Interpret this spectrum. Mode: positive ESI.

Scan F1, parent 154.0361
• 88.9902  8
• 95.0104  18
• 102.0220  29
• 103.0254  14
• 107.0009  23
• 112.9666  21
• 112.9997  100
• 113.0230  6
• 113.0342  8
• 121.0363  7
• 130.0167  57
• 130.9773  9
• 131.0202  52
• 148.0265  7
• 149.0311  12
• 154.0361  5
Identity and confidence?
By mass alone: 113.0342 C4H5N2O2+, 113.0230 C5H5O3+. RT 38 s.

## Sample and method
Source given for the study: environmental samples
Mass spectrometer: Q Exactive
Preparation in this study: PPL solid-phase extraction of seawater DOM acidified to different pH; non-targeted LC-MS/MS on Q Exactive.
Extract: PPL solid-phase extraction at pH 3
Treatment: sample pH 3 before extraction
Material: seawater dissolved organic matter
Setting: coastal pier, seawater
Project: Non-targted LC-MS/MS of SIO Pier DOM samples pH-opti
Keywords: DOM, non-targted metabolomics, San Diego, Ocean
MassIVE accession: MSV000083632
